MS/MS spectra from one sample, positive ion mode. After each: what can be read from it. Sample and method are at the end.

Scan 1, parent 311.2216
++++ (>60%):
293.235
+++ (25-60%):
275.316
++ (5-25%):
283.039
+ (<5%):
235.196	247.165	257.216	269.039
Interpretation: Ion formula C18H31O4+; adduct and structure open. Another ion of the same compound would help confirm this. Much of the strong signal is not assigned to this ion. Retention 30.0 min. Energy setting: 35.

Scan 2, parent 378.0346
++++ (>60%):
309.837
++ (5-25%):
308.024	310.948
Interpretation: Reads as inorganic or metal-containing ion. A better scan would help confirm this. Retention 30.2 min. Energy setting: 35.

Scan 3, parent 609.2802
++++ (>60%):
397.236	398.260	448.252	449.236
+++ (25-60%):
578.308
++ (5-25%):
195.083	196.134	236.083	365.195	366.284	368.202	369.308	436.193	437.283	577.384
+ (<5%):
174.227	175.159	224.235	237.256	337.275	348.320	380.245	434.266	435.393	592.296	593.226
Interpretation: [M+H]+ of C33H40N2O9; best candidate, uncertain: Reserpine, COC(=O)C1C2CC3c4[nH]c5cc(OC)ccc5c4CCN3CC2CC(OC(=O)c2cc(OC)c(OC)c(OC)c2)C1OC. A better scan would help confirm this. Retention 30.3 min. Energy setting: 35.
Peaks:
m/z 196.134 C11H18NO2+
m/z 368.202 C26H26NO+
m/z 436.193 C22H30NO8+
Structure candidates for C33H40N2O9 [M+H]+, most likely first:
Reserpine, COC(=O)C1C2CC3c4[nH]c5cc(OC)ccc5c4CCN3CC2CC(OC(=O)c2cc(OC)c(OC)c(OC)c2)C1OC 58%
Methoserpidine, COC(=O)C1C2CC3c4[nH]c5ccc(OC)cc5c4CCN3CC2CC(OC(=O)c2cc(OC)c(OC)c(OC)c2)C1OC 4%
not listed 38%

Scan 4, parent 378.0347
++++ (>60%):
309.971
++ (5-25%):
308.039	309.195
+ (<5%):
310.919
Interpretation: Reads as inorganic or metal-containing ion. A better scan would help confirm this. Retention 30.3 min. Energy setting: 35.

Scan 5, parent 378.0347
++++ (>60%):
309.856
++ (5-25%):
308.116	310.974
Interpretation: Reads as inorganic or metal-containing ion. A better scan would help confirm this. Retention 30.8 min. Energy setting: 35.

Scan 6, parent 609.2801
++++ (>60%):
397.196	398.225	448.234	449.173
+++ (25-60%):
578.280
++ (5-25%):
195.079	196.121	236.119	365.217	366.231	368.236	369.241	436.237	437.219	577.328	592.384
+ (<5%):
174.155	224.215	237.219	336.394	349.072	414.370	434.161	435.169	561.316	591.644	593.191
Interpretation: Tentative composition C33H41N2O9+. A better scan would help confirm this. Retention 31.0 min. Energy setting: 35.
Peaks:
m/z 195.079 C14H11O+
m/z 365.217 C17H33O8+
m/z 368.236 C27H30N+
m/z 448.234 C24H34NO7+

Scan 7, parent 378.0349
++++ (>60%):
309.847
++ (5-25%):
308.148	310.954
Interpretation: Reads as inorganic or metal-containing ion. A better scan would help confirm this. Retention 31.0 min. Energy setting: 35.

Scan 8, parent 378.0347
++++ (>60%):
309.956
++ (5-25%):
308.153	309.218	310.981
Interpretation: Reads as inorganic or metal-containing ion. Retention 31.2 min. Energy setting: 35.

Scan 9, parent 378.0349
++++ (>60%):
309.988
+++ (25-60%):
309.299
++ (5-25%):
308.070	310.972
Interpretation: Reads as inorganic or metal-containing ion. Retention 31.6 min. Energy setting: 35.

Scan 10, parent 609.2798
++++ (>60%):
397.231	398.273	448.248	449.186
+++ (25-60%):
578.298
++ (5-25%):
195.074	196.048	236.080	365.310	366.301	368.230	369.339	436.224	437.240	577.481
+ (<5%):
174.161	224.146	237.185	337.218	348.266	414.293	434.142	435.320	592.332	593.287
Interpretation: [M+H]+ of C33H40N2O9; best candidate, uncertain: Reserpine, COC(=O)C1C2CC3c4[nH]c5cc(OC)ccc5c4CCN3CC2CC(OC(=O)c2cc(OC)c(OC)c(OC)c2)C1OC. A better scan would help confirm this. Retention 32.4 min. Energy setting: 35.
Peaks:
m/z 448.248 C28H34NO4+
Structure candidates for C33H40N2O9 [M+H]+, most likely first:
Reserpine, COC(=O)C1C2CC3c4[nH]c5cc(OC)ccc5c4CCN3CC2CC(OC(=O)c2cc(OC)c(OC)c(OC)c2)C1OC 58%
Methoserpidine, COC(=O)C1C2CC3c4[nH]c5ccc(OC)cc5c4CCN3CC2CC(OC(=O)c2cc(OC)c(OC)c(OC)c2)C1OC 8%
not listed 34%

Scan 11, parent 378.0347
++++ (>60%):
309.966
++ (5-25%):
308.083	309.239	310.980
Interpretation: Reads as inorganic or metal-containing ion. Retention 32.5 min. Energy setting: 35.

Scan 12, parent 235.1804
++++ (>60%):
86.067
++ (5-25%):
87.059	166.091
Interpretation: Tentative composition C14H23N2O+. Much of the strong signal is not assigned to this ion. Retention 32.8 min. Energy setting: 35.

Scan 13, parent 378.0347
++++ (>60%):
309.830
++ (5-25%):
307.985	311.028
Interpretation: Reads as inorganic or metal-containing ion. A better scan would help confirm this. Retention 32.9 min. Energy setting: 35.

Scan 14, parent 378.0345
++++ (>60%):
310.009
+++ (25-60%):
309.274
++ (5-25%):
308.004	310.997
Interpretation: Reads as inorganic or metal-containing ion. A better scan would help confirm this. Retention 33.0 min. Energy setting: 35.

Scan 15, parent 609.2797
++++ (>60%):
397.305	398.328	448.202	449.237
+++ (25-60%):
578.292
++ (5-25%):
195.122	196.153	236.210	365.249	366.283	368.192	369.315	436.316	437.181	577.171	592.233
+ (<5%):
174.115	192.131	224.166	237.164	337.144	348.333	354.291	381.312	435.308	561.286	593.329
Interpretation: Tentative composition C33H41N2O9+. A better scan would help confirm this. Much of the strong signal is not assigned to this ion. Retention 33.0 min. Energy setting: 35.

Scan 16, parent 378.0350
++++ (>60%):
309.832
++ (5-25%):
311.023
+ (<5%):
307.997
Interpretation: Reads as inorganic or metal-containing ion. A better scan would help confirm this. Retention 33.3 min. Energy setting: 35.

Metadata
Listed for the study as a whole: Jatropha curcas, blank sample
MS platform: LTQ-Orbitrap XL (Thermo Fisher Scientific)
Run details: dev stage: stage 1 (female flower-buds); tissue: fruit; organism: Jatropha curcas
Dataset: Comparison of fruit metabolites among developmental stages of Jatropha curcas
Accession: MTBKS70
